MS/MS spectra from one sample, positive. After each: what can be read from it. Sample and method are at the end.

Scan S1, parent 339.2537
79.0549 7 C6H7+
81.0705 8 C6H9+
91.0547 4 C7H7+
93.0704 7 C7H9+
95.0497 4 C6H7O+
95.0861 10 C7H11+
105.0703 100 C8H9+
107.0859 7 C8H11+
109.0653 4 C7H9O+
109.1017 5 C8H13+
119.0858 5 C9H11+
121.1015 4 C9H13+
123.0806 4
125.0961 5 C8H13O+
127.0729 9
165.0547 13 C9H9O3+
165.0885 4
223.1306 5
255.0426 4
257.2668 26
289.1798 7
339.2502 10 C20H35O4+ precursor
Best ion formula, uncertain: C20H35O4+. (p = 0.85). Retention 10.5 min.

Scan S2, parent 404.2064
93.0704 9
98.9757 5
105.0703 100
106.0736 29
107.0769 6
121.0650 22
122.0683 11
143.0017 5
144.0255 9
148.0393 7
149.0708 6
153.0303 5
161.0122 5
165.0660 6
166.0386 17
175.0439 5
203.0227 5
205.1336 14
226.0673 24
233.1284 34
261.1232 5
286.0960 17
Composition C22H30NO6+; not identified further. A better scan would help confirm this. Retention 10.6 min.

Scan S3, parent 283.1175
81.0704 21 C6H9+
83.0497 10 C5H7O+
91.0546 16 C7H7+
93.0704 18 C7H9+
95.0859 23 C7H11+
105.0703 14 C8H9+
107.0858 12 C8H11+
109.1017 15 C8H13+
119.0494 100 C8H7O+
119.0858 11 C9H11+
120.0527 46
121.0556 32
121.1015 12 C9H13+
131.0858 10 C10H11+
133.1013 12 C10H13+
145.1013 13 C11H13+
147.1168 11 C11H15+
159.1170 12 C12H15+
172.0063 20
175.1479 10
239.0853 17
242.1047 18
Ion C14H19O6+, likely [M+H]+ of C14H18O6; structure open. Class: Benzene and substituted derivatives. (p = 0.83). Retention 10.5 min.

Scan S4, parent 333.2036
79.0547 36 C6H7+
81.0705 80 C6H9+
91.0546 30 C7H7+
93.0703 57 C7H9+
95.0859 93 C7H11+
98.9846 99
105.0703 47 C8H9+
107.0859 48 C8H11+
109.1015 65 C8H13+
119.0857 50 C9H11+
121.1014 50 C9H13+
123.0806 37 C8H11O+
123.1170 29 C9H15+
131.0854 28 C10H11+
133.1010 36 C10H13+
145.1014 29 C11H13+
147.1168 28 C11H15+
273.1827 51 C16H26NaO2+
275.1622 31 C15H24NaO3+
277.1409 60 C14H22NaO4+
299.1995 33
317.2097 100
Composition C18H30NaO4+; not identified further. Another ion of the same compound would help confirm this. (p = 0.96). Retention 10.4 min.

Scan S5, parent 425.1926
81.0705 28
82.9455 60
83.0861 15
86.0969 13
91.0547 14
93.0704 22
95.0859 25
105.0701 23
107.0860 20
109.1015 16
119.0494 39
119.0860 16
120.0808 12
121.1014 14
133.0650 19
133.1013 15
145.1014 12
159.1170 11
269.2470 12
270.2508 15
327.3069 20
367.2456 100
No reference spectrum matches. No confident formula. Low-mass fragments fit 159.1170 C12H15+, 145.1014 C11H13+, 133.1013 C10H13+, 121.1014 C9H13+, 120.0808 C8H10N+, 119.0860 C9H11+, 109.1015 C8H13+, 107.0860 C8H11+, 105.0701 C8H9+, 95.0859 C7H11+, 93.0704 C7H9+, 91.0547 C7H7+, 86.0969 C5H12N+, 83.0861 C6H11+, 81.0705 C6H9+. Retention 10.8 min.

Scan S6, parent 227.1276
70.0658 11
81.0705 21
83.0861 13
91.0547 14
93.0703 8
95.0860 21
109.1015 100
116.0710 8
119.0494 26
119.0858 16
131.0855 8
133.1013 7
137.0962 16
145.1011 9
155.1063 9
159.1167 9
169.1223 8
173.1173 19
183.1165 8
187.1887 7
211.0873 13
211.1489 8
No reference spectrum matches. No confident formula. Precursor loses C5H8O4 to 95.0860, C6H10O4 to 81.0705. Low-mass fragments fit 173.1173 C9H17O3+, 169.1223 C10H17O2+, 159.1167 C12H15+, 137.0962 C9H13O+, 133.1013 C10H13+, 119.0858 C9H11+, 109.1015 C8H13+, 95.0860 C7H11+, 93.0703 C7H9+, 91.0547 C7H7+, 83.0861 C6H11+, 81.0705 C6H9+, 70.0658 C4H8N+. Retention 10.7 min.

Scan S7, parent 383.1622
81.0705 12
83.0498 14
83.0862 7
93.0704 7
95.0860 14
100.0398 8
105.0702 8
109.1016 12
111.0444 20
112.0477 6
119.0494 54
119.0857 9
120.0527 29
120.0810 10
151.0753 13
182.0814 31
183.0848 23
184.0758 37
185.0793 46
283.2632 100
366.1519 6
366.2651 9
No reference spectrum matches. No confident formula. Low-mass fragments fit 120.0810 C8H10N+, 119.0857 C9H11+, 111.0444 C6H7O2+, 109.1016 C8H13+, 105.0702 C8H9+, 100.0398 C4H6NO2+, 95.0860 C7H11+, 93.0704 C7H9+, 83.0862 C6H11+, 83.0498 C5H7O+, 81.0705 C6H9+. Retention 10.9 min.

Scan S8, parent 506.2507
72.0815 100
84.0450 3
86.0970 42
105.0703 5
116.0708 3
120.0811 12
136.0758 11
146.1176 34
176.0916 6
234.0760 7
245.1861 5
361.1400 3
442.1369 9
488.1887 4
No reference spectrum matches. No confident formula. Low-mass fragments fit 146.1176 C7H16NO2+, 136.0758 C8H10NO+, 120.0811 C8H10N+, 105.0703 C8H9+, 86.0970 C5H12N+, 72.0815 C4H10N+. Possible markers: 86.0970 (leucine or isoleucine immonium). Retention 10.3 min.

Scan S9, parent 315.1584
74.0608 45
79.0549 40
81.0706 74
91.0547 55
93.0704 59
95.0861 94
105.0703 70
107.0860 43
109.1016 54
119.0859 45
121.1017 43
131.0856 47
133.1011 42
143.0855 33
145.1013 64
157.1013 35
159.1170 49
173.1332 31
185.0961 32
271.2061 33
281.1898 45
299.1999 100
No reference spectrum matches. No confident formula. Low-mass fragments fit 173.1332 C13H17+, 159.1170 C12H15+, 157.1013 C12H13+, 145.1013 C11H13+, 143.0855 C11H11+, 133.1011 C10H13+, 131.0856 C10H11+, 121.1017 C9H13+, 119.0859 C9H11+, 109.1016 C8H13+, 107.0860 C8H11+, 105.0703 C8H9+, 95.0861 C7H11+, 93.0704 C7H9+, 91.0547 C7H7+, 81.0706 C6H9+, 79.0549 C6H7+. Possible markers: 91.0547 (benzyl or tropylium). Retention 10.9 min.

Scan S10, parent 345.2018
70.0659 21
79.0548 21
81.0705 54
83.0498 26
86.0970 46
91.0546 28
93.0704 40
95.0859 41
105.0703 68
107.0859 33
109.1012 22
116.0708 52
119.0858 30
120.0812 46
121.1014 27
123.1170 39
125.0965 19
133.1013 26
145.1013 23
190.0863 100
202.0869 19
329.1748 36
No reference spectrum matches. Formula candidates: C16H29N2O6+ (83% of fragment height). Low-mass fragments fit 145.1013 C11H13+, 133.1013 C10H13+, 125.0965 C8H13O+, 123.1170 C9H15+, 121.1014 C9H13+, 120.0812 C8H10N+, 119.0858 C9H11+, 116.0708 C5H10NO2+, 109.1012 C8H13+, 107.0859 C8H11+, 105.0703 C8H9+, 95.0859 C7H11+, 93.0704 C7H9+, 91.0546 C7H7+, 86.0970 C5H12N+, 83.0498 C5H7O+, 81.0705 C6H9+, 79.0548 C6H7+. Possible markers: 120.0812 (phenylalanine immonium), 91.0546 (benzyl or tropylium), 86.0970 (leucine or isoleucine immonium). Retention 10.3 min.

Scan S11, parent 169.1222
79.0548 7 C6H7+
81.0705 6 C6H9+
83.0498 3
83.0861 100 C6H11+
91.0547 4
93.0704 16 C7H9+
95.0861 11 C7H11+
97.0653 11 C6H9O+
97.1017 4 C7H13+
107.0859 6 C8H11+
111.0808 25 C7H11O+
121.0651 4 C8H9O+
125.0963 6 C8H13O+
128.0623 4
129.0700 4
135.1170 4
139.0753 3
143.0856 7
153.1274 6
156.0934 7
157.0861 3
Ion C10H17O2+, likely [M+H]+ of C10H16O2; structure open. (p = 0.77). Retention 10.5 min.

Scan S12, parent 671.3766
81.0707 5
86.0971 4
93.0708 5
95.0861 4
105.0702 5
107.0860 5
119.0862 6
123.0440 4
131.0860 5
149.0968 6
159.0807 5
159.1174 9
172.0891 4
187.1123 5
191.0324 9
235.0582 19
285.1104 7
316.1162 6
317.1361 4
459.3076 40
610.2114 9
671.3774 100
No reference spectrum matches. No confident formula. Low-mass fragments fit 159.1174 C12H15+, 149.0968 C10H13O+, 131.0860 C10H11+, 123.0440 C7H7O2+, 119.0862 C9H11+, 107.0860 C8H11+, 105.0702 C8H9+, 95.0861 C7H11+, 86.0971 C5H12N+. Retention 10.6 min.

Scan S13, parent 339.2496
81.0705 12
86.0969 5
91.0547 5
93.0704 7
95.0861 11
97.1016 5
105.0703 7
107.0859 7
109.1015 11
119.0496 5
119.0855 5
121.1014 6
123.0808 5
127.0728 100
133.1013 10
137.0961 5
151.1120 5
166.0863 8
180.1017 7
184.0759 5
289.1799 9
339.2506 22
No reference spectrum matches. No confident formula. Low-mass fragments fit 133.1013 C10H13+, 121.1014 C9H13+, 109.1015 C8H13+, 107.0859 C8H11+, 105.0703 C8H9+, 95.0861 C7H11+, 93.0704 C7H9+, 91.0547 C7H7+, 81.0705 C6H9+. Retention 10.9 min.

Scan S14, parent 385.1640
72.0815 4
81.0705 6 C6H9+
83.0498 6 C5H7O+
85.0291 4
86.0968 4
91.0548 8 C7H7+
93.0705 6 C7H9+
95.0498 11 C6H7O+
95.0860 6 C7H11+
96.0529 3
100.0399 4
105.0704 9 C8H9+
106.0737 5
107.0859 3
109.0653 6 C7H9O+
109.1015 4 C8H13+
113.0602 5 C6H9O2+
119.0495 100 C8H7O+
120.0528 54
143.0814 4
269.2482 5
350.2704 7
Ion C22H25O6+, likely [M+H]+ of C22H24O6; structure open. (p = 0.87). Retention 10.5 min.

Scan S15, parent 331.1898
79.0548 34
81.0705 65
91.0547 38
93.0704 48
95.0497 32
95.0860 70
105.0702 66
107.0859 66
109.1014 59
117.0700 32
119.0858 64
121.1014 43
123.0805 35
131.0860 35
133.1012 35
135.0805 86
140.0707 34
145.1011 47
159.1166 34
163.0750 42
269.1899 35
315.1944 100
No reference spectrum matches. No confident formula. Low-mass fragments fit 159.1166 C12H15+, 145.1011 C11H13+, 140.0707 C7H10NO2+, 135.0805 C9H11O+, 133.1012 C10H13+, 131.0860 C10H11+, 123.0805 C8H11O+, 121.1014 C9H13+, 119.0858 C9H11+, 117.0700 C9H9+, 109.1014 C8H13+, 107.0859 C8H11+, 105.0702 C8H9+, 95.0860 C7H11+, 95.0497 C6H7O+, 93.0704 C7H9+, 91.0547 C7H7+, 81.0705 C6H9+, 79.0548 C6H7+. Possible markers: 91.0547 (benzyl or tropylium). Retention 10.3 min.

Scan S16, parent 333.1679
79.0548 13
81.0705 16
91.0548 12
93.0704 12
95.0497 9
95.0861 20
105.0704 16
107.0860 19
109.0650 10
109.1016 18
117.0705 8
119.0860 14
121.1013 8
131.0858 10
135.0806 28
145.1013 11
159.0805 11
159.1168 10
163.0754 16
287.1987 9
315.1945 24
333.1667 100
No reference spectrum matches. No confident formula. Low-mass fragments fit 159.1168 C12H15+, 145.1013 C11H13+, 135.0806 C9H11O+, 131.0858 C10H11+, 121.1013 C9H13+, 119.0860 C9H11+, 117.0705 C9H9+, 109.1016 C8H13+, 109.0650 C7H9O+, 107.0860 C8H11+, 105.0704 C8H9+, 95.0861 C7H11+, 95.0497 C6H7O+, 93.0704 C7H9+, 91.0548 C7H7+, 81.0705 C6H9+, 79.0548 C6H7+. Possible markers: 91.0548 (benzyl or tropylium). Retention 10.3 min.

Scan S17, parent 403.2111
71.0498 15 C4H7O+
83.0497 32 C5H7O+
89.0602 25
91.0546 8 C7H7+
95.0859 9 C7H11+
105.0702 10 C8H9+
109.0651 10 C7H9O+
119.0857 9 C9H11+
131.0856 8 C10H11+
139.0389 67 C7H7O3+
143.0855 24 C11H11+
151.0753 10 C9H11O2+
161.0961 7 C11H13O+
167.0704 15 C9H11O3+
191.0702 9 C11H11O3+
193.0858 12 C11H13O3+
283.2629 30
284.2663 100
285.1483 18 C18H21O3+
297.1482 25 C19H21O3+
315.1588 12 C19H23O4+
403.2112 42 C23H31O6+ precursor
Composition C23H31O6+; not identified further. (p = 1.00). Retention 10.7 min.

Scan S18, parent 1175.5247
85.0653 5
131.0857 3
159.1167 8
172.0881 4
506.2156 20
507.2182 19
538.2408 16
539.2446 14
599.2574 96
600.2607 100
Best ion formula, uncertain: C58H80N4NaO20+. Another ion of the same compound would help confirm this. Much of the strong signal is not assigned to this ion. Retention 10.4 min.

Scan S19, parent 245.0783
70.0659 1
83.0861 1 C6H11+
86.0972 2
97.1015 2
98.0606 2
105.0702 1 C8H9+
107.0860 2 C8H11+
118.0415 2
120.0811 3
125.0962 2 C8H13O+
133.0646 1 C9H9O+
142.0779 2
143.0854 1
146.0365 1
154.0741 1
157.1013 18
161.0597 28 C10H9O2+
169.0347 1
185.1331 2
189.0547 7 C11H9O3+
213.0337 1
245.0787 100 C12H14NaO4+ precursor
Tentatively 2-hydroxyethyl (E)-3-(4-methoxyphenyl)prop-2-enoate, COc1ccc(C=CC(=O)OCCO)cc1 or a related isomer (C12H14O4, [M+Na]+). (p = 0.50). Retention 10.9 min.
Candidates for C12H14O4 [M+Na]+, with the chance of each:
2-hydroxyethyl (E)-3-(4-methoxyphenyl)prop-2-enoate, COc1ccc(C=CC(=O)OCCO)cc1, p=0.41
2-hydroxyethyl 2-methyl-3-phenoxyprop-2-enoate, CC(=COc1ccccc1)C(=O)OCCO, p=0.04
something else, p=0.55

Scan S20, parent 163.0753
79.0548 32 C6H7+
81.0705 76 C6H9+
83.0497 19 C5H7O+
91.0547 41 C7H7+
93.0703 26 C7H9+
95.0496 52 C6H7O+
95.0860 94
105.0702 54 C8H9+
107.0496 17 C7H7O+
107.0858 46 C8H11+
109.0651 37 C7H9O+
109.1015 100
119.0857 65 C9H11+
121.1014 40
122.0365 32 C7H6O2+•
123.0443 12 C7H7O2+
123.0807 40
123.1170 51
137.0598 26 C8H9O2+
137.0961 20
147.0804 31
147.1168 52
Composition C10H11O2+; not identified further. (p = 1.00). Retention 10.4 min.

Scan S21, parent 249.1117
71.0498 14 C4H7O+
81.0705 5 C6H9+
83.0497 100 C5H7O+
85.0290 70 C4H5O2+
87.0446 8 C4H7O2+
91.0547 7 C7H7+
93.0704 18 C7H9+
95.0496 14 C6H7O+
95.0860 5 C7H11+
99.0445 14 C5H7O2+
105.0703 35 C8H9+
111.0444 37 C6H7O2+
113.0600 16 C6H9O2+
119.0494 31 C8H7O+
119.0858 8 C9H11+
121.0650 30 C8H9O+
129.0548 33 C6H9O3+
131.0857 8 C10H11+
143.0855 7 C11H11+
157.1012 5 C12H13+
159.0805 6 C11H11O+
249.1121 83 C14H17O4+ precursor
Best ion formula, uncertain: C14H17O4+. (p = 0.79). Retention 10.7 min.

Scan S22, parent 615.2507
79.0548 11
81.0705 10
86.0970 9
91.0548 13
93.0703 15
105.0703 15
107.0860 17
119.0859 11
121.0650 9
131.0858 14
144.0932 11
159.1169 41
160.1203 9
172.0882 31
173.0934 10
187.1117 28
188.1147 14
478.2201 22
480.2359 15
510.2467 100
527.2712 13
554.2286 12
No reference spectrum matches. Formula candidates: C26H39N4O13+ (88% of fragment height). Low-mass fragments fit 159.1169 C12H15+, 131.0858 C10H11+, 121.0650 C8H9O+, 119.0859 C9H11+, 107.0860 C8H11+, 105.0703 C8H9+, 93.0703 C7H9+, 91.0548 C7H7+, 86.0970 C5H12N+, 81.0705 C6H9+, 79.0548 C6H7+. Retention 10.4 min.

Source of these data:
Study organism: Streptomyces
Mass spectrometer: Q Exactive
Study design: Streptomyces species, including clavulanic acid producers, were grown on solid media and extracted with methanol (M) or PBS. Extracts were compared by untargeted LC-MS/MS to link metabolites to biosynthetic gene clusters. Runs include overexpression and knockout strains versus wild type, several media, environmental samples, media controls and blanks.
Run details: extract: methanol
Project: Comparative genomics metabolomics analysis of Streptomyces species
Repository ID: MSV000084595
